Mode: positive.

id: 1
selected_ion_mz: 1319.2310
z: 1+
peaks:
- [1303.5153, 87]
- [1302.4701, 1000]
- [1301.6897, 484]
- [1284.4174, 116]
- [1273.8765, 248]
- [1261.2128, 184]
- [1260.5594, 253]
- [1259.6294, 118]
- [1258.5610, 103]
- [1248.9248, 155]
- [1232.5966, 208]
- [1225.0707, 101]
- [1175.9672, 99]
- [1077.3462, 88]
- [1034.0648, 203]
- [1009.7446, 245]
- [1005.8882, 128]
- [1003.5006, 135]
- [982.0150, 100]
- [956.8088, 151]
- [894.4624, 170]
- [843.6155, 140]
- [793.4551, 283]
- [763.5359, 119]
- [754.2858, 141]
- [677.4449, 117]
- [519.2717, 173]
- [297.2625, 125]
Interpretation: The ion is C90H160NO4+. Another ion of the same compound would help confirm this. Some main peaks are unassigned, so the spectrum may be mixed. Elutes at 29.3 min.

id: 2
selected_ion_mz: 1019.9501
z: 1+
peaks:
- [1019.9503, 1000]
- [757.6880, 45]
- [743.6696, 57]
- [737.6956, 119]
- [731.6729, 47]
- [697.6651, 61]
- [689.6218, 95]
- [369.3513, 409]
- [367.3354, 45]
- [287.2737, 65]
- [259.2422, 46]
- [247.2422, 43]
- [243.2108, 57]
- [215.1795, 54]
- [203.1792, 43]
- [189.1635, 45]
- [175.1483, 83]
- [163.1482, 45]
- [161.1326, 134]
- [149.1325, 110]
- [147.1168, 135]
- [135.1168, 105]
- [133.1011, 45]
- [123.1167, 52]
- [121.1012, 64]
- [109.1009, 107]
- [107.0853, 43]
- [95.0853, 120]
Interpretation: C72H123O2+; most likely C72H122O2 as [M+H]+. No structure assigned. This scan alone may not settle the call. (p = 0.71). Elutes at 29.3 min.
Possible structures for C72H122O2 [M+H]+ (probability): CC(C)CCCC(C)C1CCC2C3CC=C4CC(CCCCCCCCC=CCCCCCCCC(=O)OC5CCC6(C)C(=CCC7C6CCC6(C)C(C(C)CCCC(C)C)CCC76)C5)CCC4(C)C3CCC12C: 0.25; not listed: 0.75
Assigned peaks: 95.0853 C7H11+; 107.0853 C8H11+; 109.1009 C8H13+; 121.1012 C9H13+; 123.1167 C9H15+; 133.1011 C10H13+; 135.1168 C10H15+; 147.1168 C11H15+; 149.1325 C11H17+; 161.1326 C12H17+; 163.1482 C12H19+; 175.1483 C13H19+; 189.1635 C14H21+; 203.1792 C15H23+; 215.1795 C16H23+; 243.2108 C18H27+; 247.2422 C18H31+; 259.2422 C19H31+; 287.2737 C21H35+; 367.3354 C27H43+; 369.3513 C27H45+; 689.6218 C48H81O2+; 697.6651 C51H85+; 737.6956 C54H89+; 743.6696 C52H87O2+; 757.6880 C53H89O2+; 1019.9503 C72H123O2+ (precursor)

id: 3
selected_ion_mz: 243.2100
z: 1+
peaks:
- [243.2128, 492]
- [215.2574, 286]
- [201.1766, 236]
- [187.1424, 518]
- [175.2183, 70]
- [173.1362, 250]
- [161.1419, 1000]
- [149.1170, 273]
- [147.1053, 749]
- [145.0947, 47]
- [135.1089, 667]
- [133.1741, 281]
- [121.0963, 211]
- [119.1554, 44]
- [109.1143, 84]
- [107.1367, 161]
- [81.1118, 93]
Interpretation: The ion is C18H27+. This scan alone may not settle the call. Some main peaks are unassigned, so the spectrum may be mixed. Elutes at 29.3 min.

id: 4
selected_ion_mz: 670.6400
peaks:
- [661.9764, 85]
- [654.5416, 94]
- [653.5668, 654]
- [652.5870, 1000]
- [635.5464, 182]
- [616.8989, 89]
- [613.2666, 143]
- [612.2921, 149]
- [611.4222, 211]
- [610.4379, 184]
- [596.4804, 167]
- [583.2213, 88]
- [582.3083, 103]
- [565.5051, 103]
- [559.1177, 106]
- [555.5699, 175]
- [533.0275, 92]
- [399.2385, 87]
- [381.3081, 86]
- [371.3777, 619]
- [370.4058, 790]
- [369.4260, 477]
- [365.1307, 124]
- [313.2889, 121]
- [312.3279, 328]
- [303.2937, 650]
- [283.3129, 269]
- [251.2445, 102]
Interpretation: Tentative composition C45H82NO2+. What was isolated is the M+2 isotope of that ion. Elutes at 29.4 min.

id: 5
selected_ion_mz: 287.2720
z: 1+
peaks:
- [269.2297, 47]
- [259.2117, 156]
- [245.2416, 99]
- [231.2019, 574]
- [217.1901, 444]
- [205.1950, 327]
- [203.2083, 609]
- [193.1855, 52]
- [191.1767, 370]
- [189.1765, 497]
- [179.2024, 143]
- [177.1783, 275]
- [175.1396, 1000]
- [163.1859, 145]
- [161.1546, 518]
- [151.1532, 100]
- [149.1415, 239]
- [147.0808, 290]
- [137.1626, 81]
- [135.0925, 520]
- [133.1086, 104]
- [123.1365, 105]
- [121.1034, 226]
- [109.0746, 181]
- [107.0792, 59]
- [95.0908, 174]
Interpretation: The ion is C21H35+. This scan alone may not settle the call. Some main peaks are unassigned, so the spectrum may be mixed. Elutes at 29.4 min.

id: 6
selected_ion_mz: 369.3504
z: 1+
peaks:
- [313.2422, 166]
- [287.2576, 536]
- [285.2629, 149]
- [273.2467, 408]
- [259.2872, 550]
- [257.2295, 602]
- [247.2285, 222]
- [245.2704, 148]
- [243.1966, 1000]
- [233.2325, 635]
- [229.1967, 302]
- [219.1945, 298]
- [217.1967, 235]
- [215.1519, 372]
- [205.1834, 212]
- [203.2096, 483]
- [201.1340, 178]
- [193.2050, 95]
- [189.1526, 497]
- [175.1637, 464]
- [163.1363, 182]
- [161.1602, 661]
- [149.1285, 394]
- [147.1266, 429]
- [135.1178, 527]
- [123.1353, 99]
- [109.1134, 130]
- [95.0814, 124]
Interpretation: Tentative composition C27H45+. This scan alone may not settle the call. Some main peaks are unassigned, so the spectrum may be mixed. Elutes at 29.4 min.

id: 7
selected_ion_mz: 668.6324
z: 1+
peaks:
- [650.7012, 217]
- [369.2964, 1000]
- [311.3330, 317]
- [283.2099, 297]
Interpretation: Tentative composition C45H82NO2+. This scan alone may not settle the call. Some main peaks are unassigned, so the spectrum may be mixed. Elutes at 29.4 min.

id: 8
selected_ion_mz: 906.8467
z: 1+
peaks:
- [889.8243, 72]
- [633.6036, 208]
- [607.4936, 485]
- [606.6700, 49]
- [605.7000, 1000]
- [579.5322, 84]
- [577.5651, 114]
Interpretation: Tentative composition C57H112NO6+. This scan alone may not settle the call. Elutes at 29.4 min.

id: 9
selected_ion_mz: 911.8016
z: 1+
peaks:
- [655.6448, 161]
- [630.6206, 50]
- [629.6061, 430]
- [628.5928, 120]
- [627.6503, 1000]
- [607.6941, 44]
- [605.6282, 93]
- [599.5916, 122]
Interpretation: The ion is C57H108NaO6+. This scan alone may not settle the call. Elutes at 29.5 min.

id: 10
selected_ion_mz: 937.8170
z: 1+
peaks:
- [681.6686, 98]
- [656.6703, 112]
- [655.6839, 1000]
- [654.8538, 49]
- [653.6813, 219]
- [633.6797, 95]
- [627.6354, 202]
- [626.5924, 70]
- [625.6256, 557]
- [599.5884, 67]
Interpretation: The ion is C59H110NaO6+. This scan alone may not settle the call. Elutes at 29.5 min.

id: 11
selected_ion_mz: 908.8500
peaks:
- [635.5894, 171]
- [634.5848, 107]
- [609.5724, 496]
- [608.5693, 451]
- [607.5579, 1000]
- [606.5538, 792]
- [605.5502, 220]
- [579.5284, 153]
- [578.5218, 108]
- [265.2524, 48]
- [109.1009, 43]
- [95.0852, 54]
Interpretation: Tentative composition C57H112NO6+. What was isolated is the M+2 isotope of that ion. Elutes at 29.5 min.

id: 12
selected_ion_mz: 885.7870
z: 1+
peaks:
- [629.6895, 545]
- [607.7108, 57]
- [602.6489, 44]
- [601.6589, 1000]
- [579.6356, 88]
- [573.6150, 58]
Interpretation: The ion is C55H106NaO6+. This scan alone may not settle the call. Elutes at 29.5 min.

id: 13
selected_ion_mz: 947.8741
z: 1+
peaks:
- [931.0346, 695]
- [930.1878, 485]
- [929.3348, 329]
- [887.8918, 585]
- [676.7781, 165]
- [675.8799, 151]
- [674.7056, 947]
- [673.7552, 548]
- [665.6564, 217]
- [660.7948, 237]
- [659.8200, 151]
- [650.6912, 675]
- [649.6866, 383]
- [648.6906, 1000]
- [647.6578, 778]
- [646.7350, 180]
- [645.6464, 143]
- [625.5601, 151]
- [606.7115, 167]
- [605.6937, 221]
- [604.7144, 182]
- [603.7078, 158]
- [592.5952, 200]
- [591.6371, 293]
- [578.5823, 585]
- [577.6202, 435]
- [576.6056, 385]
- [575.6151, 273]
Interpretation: Tentative composition C59H115N2O6+. This scan alone may not settle the call. (p = 0.74). Elutes at 29.6 min.
Assigned peaks: 576.6056 C39H78NO+; 605.6937 C43H89+; 649.6866 C44H89O2+; 665.6564 C42H85N2O3+; 673.7552 C48H97+

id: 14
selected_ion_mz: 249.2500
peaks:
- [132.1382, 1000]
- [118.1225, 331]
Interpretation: Unknown. Elutes at 29.7 min.

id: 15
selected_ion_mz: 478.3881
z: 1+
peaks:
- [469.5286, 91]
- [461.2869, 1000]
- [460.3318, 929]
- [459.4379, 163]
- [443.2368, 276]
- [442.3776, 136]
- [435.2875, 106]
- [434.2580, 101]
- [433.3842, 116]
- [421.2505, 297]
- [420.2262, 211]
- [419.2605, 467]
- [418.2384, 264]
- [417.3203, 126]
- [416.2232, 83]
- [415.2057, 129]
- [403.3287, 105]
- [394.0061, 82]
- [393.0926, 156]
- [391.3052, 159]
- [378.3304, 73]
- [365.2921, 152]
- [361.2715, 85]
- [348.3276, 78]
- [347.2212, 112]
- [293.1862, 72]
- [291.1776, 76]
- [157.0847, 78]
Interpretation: Tentative composition C29H52NO4+. This scan alone may not settle the call. Elutes at 29.8 min.

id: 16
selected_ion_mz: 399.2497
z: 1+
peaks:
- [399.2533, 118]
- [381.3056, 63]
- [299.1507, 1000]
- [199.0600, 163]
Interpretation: The ion is C18H40O7P+. This scan alone may not settle the call. Some main peaks are unassigned, so the spectrum may be mixed. Elutes at 29.8 min.

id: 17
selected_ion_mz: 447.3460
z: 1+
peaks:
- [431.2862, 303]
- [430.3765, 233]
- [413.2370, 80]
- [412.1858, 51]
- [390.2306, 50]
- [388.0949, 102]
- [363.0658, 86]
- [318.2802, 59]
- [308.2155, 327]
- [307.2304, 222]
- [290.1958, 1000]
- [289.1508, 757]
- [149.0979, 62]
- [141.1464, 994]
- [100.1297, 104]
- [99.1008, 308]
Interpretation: Tentative composition C28H47O4+. This scan alone may not settle the call. Some main peaks are unassigned, so the spectrum may be mixed. Elutes at 29.9 min.

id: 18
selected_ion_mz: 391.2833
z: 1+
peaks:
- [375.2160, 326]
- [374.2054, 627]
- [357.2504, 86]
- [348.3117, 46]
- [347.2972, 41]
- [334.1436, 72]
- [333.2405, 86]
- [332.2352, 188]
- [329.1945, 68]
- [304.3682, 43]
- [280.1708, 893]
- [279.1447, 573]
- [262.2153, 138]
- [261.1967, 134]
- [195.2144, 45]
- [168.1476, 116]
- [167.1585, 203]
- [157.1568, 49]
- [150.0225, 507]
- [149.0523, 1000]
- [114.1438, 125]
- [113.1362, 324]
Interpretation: The ion is C24H39O4+. This scan alone may not settle the call. Some main peaks are unassigned, so the spectrum may be mixed. Elutes at 30.0 min.

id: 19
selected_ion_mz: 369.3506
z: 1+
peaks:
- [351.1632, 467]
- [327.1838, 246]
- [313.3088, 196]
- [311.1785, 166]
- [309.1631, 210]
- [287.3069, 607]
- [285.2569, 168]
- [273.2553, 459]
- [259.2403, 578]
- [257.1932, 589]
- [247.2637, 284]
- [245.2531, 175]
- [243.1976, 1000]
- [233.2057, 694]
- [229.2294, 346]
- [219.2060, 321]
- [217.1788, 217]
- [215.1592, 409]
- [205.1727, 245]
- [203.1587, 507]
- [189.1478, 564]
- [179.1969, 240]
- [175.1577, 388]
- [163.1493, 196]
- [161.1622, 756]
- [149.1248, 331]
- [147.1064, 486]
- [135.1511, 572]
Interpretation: The ion is C27H45+. This scan alone may not settle the call. Some main peaks are unassigned, so the spectrum may be mixed. Elutes at 30.0 min.

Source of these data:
Acquired on: LTQ Velos ETD
Study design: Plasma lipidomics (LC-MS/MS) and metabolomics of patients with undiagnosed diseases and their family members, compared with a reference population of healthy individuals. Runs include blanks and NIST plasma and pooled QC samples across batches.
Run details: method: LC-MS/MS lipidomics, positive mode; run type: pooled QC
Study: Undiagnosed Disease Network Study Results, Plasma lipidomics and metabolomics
